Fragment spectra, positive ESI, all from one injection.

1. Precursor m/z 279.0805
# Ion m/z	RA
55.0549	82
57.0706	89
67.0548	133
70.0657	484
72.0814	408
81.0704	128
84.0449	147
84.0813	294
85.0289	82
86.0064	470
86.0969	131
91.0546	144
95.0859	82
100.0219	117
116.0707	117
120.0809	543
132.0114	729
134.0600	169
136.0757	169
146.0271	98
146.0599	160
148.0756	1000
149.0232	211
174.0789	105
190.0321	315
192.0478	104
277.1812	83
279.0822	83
[M+H]+ of C13H14N2O3S; best candidate, uncertain: O=C(O)C1CSC(Cc2c[nH]c3ccc(O)cc23)N1. A better scan would help confirm this. tR 50 s.
Annotated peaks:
279.0822 C13H15N2O3S+ precursor
192.0478 C10H10NOS+ (loss of C3H5NO2)
190.0321 C10H8NOS+ (loss of C3H7NO2)
174.0789 C10H10N2O+•
149.0232 C8H5O3+
148.0756 C9H10NO+
146.0599 C9H8NO+
146.0271 C5H8NO2S+
136.0757 C8H10NO+
134.0600 C8H8NO+
132.0114 C4H6NO2S+
120.0809 C8H10N+
116.0707 C5H10NO2+
100.0219 C4H6NS+
95.0859 C7H11+
91.0546 C7H7+
86.0064 C3H4NS+
85.0289 C4H5O2+
84.0813 C5H10N+
84.0449 C4H6NO+
81.0704 C6H9+
72.0814 C4H10N+
70.0657 C4H8N+
67.0548 C5H7+
57.0706 C4H9+
55.0549 C4H7+
Candidates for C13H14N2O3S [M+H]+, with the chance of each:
O=C(O)C1CSC(Cc2c[nH]c3ccc(O)cc23)N1 (0.65)
other (0.35)

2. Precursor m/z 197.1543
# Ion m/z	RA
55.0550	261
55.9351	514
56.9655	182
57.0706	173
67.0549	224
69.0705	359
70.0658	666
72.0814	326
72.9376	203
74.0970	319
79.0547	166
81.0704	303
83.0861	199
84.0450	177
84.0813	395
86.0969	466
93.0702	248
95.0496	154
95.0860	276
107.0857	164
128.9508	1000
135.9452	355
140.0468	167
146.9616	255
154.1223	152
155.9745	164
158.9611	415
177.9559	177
By mass alone: 107.0857 C8H11+, 95.0860 C7H11+, 95.0496 C6H7O+, 93.0702 C7H9+, 83.0861 C6H11+, 81.0704 C6H9+, 79.0547 C6H7+, 74.0970 C4H12N+, 69.0705 C5H9+, 67.0549 C5H7+, 57.0706 C4H9+, 55.0550 C4H7+. Formula: undetermined. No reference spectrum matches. tR 50 s.

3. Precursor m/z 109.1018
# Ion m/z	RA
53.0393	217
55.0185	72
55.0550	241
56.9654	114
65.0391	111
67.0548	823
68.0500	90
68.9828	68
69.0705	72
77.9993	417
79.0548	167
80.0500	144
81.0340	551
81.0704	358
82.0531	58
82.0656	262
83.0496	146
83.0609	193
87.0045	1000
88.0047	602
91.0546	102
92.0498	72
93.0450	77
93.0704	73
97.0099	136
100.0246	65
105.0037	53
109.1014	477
The ion is C8H13+. May be an in-source fragment. Much of the strong signal is not assigned to this ion. tR 50 s.

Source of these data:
Species: Mus musculus
Acquired on: Q Exactive Plus
Run details: time: 10 days of treatment; material: large intestine tissue; health: uninfected; treatment: none (uninfected); intestine segment position: C
Title: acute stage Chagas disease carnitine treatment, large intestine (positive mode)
